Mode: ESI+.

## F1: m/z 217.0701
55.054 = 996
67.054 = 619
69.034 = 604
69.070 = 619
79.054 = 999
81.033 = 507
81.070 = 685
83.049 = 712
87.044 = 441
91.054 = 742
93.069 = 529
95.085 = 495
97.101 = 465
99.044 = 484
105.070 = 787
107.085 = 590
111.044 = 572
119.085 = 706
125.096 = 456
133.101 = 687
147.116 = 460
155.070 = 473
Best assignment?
Ion formula probably C9H13O6+. A better scan would help confirm this. (p = 0.89). tR 0.1 min.
Peak assignments: 55.054 C4H7+; 67.054 C5H7+; 69.034 C4H5O+; 69.070 C5H9+; 79.054 C6H7+; 81.033 C5H5O+; 81.070 C6H9+; 83.049 C5H7O+; 87.044 C4H7O2+; 91.054 C7H7+; 93.069 C7H9+; 95.085 C7H11+; 99.044 C5H7O2+; 105.070 C8H9+; 111.044 C6H7O2+; 155.070 C8H11O3+

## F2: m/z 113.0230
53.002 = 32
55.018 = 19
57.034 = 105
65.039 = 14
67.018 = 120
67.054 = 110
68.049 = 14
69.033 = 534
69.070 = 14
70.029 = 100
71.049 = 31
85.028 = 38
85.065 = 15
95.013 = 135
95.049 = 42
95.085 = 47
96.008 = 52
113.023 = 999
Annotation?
[M+H]+ of C5H4O3; a weak lead is 3-Furoic acid, O=C(O)c1ccoc1 or something close to it. (p = 0.64). tR 0.1 min.
Peak assignments: 53.002 C3HO+; 57.034 C3H5O+; 67.018 C4H3O+; 69.033 C4H5O+; 85.028 C4H5O2+; 95.013 C5H3O2+; 113.023 C5H5O3+ precursor
Chance of each structure for C5H4O3 [M+H]+: 3-Furoic acid, O=C(O)c1ccoc1 22%; 5-hydroxypyran-2-one, O=c1ccc(O)co1 5%; 6-hydroxypyran-2-one, O=c1cccc(O)o1 3%; other 70%

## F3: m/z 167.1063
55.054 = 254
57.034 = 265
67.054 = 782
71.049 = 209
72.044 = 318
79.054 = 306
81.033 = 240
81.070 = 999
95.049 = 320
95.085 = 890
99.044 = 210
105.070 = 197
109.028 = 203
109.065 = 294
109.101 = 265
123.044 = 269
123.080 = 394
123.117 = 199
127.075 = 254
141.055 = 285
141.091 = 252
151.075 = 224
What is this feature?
Neutral losses: CO2 to 123.117, C5H8 to 99.044. Low-mass fragments fit 141.091 C8H13O2+, 127.075 C7H11O2+, 123.117 C9H15+, 123.080 C8H11O+, 123.044 C7H7O2+, 109.101 C8H13+, 109.065 C7H9O+, 109.028 C6H5O2+, 105.070 C8H9+, 99.044 C5H7O2+, 95.085 C7H11+, 95.049 C6H7O+, 81.070 C6H9+, 81.033 C5H5O+, 79.054 C6H7+, 71.049 C4H7O+, 67.054 C5H7+, 57.034 C3H5O+, 55.054 C4H7+. tR 0.1 min.

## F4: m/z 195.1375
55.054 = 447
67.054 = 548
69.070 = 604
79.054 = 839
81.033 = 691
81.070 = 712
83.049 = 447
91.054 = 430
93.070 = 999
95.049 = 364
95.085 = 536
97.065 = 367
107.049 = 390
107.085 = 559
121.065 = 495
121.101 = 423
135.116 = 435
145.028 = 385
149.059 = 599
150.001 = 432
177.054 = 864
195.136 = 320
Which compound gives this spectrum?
Neutral losses: C2H4O2 to 135.116. Low-mass fragments fit 135.116 C10H15+, 121.101 C9H13+, 121.065 C8H9O+, 107.085 C8H11+, 107.049 C7H7O+, 97.065 C6H9O+, 95.085 C7H11+, 95.049 C6H7O+, 93.070 C7H9+, 91.054 C7H7+, 83.049 C5H7O+, 81.070 C6H9+, 81.033 C5H5O+, 79.054 C6H7+, 69.070 C5H9+, 67.054 C5H7+, 55.054 C4H7+. Commonly read as 91.054 (benzyl or tropylium), though other structures fit. tR 0.1 min.

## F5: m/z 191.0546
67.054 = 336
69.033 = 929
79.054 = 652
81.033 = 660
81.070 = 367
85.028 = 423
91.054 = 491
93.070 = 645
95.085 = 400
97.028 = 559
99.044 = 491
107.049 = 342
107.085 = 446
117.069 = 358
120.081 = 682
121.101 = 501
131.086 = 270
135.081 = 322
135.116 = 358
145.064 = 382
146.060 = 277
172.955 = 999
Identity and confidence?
Low-mass fragments fit 120.081 C8H10N+, 99.044 C5H7O2+, 97.028 C5H5O2+, 85.028 C4H5O2+, 81.033 C5H5O+, 69.033 C4H5O+. Commonly read as 120.081 (phenylalanine immonium), though other structures fit. tR 0.1 min.

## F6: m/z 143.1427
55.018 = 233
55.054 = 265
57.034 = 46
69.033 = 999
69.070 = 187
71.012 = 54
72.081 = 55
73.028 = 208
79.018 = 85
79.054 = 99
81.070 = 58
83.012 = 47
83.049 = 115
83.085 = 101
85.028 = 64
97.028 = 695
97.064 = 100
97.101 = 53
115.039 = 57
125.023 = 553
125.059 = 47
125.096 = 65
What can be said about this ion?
C9H19O+; most likely C9H18O as [M+H]+. No structure assigned. tR 0.2 min.

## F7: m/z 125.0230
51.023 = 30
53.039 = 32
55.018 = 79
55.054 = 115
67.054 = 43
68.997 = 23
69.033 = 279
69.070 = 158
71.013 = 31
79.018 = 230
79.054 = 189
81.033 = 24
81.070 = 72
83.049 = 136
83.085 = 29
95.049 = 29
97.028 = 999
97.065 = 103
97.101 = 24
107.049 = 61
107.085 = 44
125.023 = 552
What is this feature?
C6H5O3+; most likely C6H4O3 as [M+H]+. No structure assigned. (p = 0.73). tR 0.2 min.
Peak assignments: 55.018 C3H3O+; 69.033 C4H5O+; 79.018 C5H3O+; 97.028 C5H5O2+; 125.023 C6H5O3+ precursor
Chance of each structure for C6H4O3 [M+H]+: 2,5-Furandicarboxaldehyde, O=Cc1ccc(C=O)o1 12%; 6-oxopyran-3-carbaldehyde, O=Cc1ccc(=O)oc1 4%; 2-(5-oxofuran-2-ylidene)acetaldehyde, O=CC=C1C=CC(=O)O1 4%; 7,8-dioxabicyclo[4.2.0]octa-1,3,5-trien-2-ol, Oc1cccc2ooc12 3%; other 77%

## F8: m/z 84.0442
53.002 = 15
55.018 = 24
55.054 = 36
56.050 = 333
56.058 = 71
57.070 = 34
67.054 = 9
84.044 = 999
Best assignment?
C4H6NO+; most likely C4H5NO as [M+H]+. No structure assigned. (p = 0.85). tR 0.2 min.
Peak assignments: 53.002 C3HO+; 55.018 C3H3O+; 56.050 C3H6N+; 84.044 C4H6NO+ precursor

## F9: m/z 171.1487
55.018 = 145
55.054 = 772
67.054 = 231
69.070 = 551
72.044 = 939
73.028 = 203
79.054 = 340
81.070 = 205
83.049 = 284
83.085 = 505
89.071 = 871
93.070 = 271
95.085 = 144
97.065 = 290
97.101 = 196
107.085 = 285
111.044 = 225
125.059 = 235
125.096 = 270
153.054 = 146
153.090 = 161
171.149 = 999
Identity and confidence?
C9H19N2O+; most likely C9H18N2O as [M+H]+. No structure assigned. (p = 0.78). tR 0.2 min.
Peak assignments: 55.018 C3H3O+; 55.054 C4H7+; 67.054 C5H7+; 69.070 C5H9+; 72.044 C3H6NO+; 79.054 C6H7+; 81.070 C6H9+; 83.049 C5H7O+; 83.085 C6H11+; 89.071 C3H9N2O+; 93.070 C7H9+; 95.085 C7H11+; 97.065 C6H9O+; 97.101 C7H13+; 107.085 C8H11+; 125.096 C8H13O+; 171.149 C9H19N2O+ precursor

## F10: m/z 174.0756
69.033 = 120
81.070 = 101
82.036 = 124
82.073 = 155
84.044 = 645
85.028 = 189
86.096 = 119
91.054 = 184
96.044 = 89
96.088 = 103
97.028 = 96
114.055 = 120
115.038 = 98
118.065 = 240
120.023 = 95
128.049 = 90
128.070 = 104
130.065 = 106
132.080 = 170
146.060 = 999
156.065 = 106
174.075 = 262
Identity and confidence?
Ion formula C7H12NO4+; adduct and structure open. tR 0.2 min.

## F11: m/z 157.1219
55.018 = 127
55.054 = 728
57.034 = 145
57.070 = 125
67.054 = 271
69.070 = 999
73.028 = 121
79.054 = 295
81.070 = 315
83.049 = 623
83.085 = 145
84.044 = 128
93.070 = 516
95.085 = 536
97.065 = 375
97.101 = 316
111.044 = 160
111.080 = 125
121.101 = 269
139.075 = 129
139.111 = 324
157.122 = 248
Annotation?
Neutral losses: H2O to 139.111, 2 H2O to 121.101, C2H6O to 111.080, C2H4O2 to 97.101. Low-mass fragments fit 139.111 C9H15O+, 111.080 C7H11O+, 97.101 C7H13+, 97.065 C6H9O+, 95.085 C7H11+, 84.044 C4H6NO+, 83.085 C6H11+, 83.049 C5H7O+, 81.070 C6H9+, 73.028 C3H5O2+, 69.070 C5H9+, 67.054 C5H7+, 57.070 C4H9+, 57.034 C3H5O+, 55.054 C4H7+, 55.018 C3H3O+. tR 0.2 min.

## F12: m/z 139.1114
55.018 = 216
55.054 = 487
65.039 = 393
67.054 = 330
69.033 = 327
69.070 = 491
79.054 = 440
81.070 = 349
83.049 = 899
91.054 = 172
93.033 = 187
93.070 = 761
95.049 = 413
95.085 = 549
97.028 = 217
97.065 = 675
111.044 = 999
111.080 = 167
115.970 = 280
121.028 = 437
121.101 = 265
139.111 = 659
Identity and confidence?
Ion formula C9H15O+; adduct and structure open. (p = 1.00). tR 0.2 min.
Peak assignments: 55.018 C3H3O+; 55.054 C4H7+; 65.039 C5H5+; 67.054 C5H7+; 69.033 C4H5O+; 69.070 C5H9+; 79.054 C6H7+; 81.070 C6H9+; 83.049 C5H7O+; 91.054 C7H7+; 93.070 C7H9+; 95.049 C6H7O+; 95.085 C7H11+; 97.065 C6H9O+; 111.080 C7H11O+; 121.101 C9H13+; 139.111 C9H15O+ precursor
Chance of each structure for C9H14O [M+H]+: 2,4-Nonadienal, CCCCC=CC=CC=O 25%; other 75%

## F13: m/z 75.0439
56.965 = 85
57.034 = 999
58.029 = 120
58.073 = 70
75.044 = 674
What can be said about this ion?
C3H7O2+; most likely C3H6O2 as [M+H]+. No structure assigned. (p = 0.98). tR 0.2 min.
Peak assignments: 57.034 C3H5O+; 75.044 C3H7O2+ precursor
Chance of each structure: propionate, CCC(=O)O as [M+H]+ 21%; Reuterin, O=CCCO as [M+H]+ 13%; Hydroxyacetone, CC(=O)CO as [M+H]+ 11%; Glycerol, OCC(O)CO as [M+H-H2O]+ 5%; other 50%

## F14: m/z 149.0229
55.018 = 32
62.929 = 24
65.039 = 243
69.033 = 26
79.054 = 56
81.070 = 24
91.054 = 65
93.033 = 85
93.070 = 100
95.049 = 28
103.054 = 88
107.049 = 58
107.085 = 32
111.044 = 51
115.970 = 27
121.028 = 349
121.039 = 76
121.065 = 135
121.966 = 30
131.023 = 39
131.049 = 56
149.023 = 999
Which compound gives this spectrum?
Ion formula C8H5O3+; adduct and structure open. tR 0.2 min.

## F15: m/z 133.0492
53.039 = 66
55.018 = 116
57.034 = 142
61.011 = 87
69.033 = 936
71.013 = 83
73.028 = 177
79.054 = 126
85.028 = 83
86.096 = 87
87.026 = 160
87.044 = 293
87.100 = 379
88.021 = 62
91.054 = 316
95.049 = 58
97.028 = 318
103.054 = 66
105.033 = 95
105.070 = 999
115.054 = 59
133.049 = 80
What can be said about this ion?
Ion formula probably C5H9O4+. (p = 0.89). tR 0.2 min.
Peak assignments: 53.039 C4H5+; 55.018 C3H3O+; 57.034 C3H5O+; 69.033 C4H5O+; 71.013 C3H3O2+; 73.028 C3H5O2+; 85.028 C4H5O2+; 87.044 C4H7O2+; 97.028 C5H5O2+; 133.049 C5H9O4+ precursor
Chance of each structure for C5H8O4 [M+H]+: 4,5-dihydroxyoxan-2-one, O=C1CC(O)C(O)CO1 8%; 2,3,4-trihydroxycyclopentan-1-one, O=C1CC(O)C(O)C1O 5%; O=C1CC(O)C(CO)O1 3%; other 84%

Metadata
Organism: Mus musculus
MS platform: Q Exactive
Method: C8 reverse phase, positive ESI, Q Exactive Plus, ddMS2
Material: stomach tissue
Data set: Mice GIMap Stomach Positive
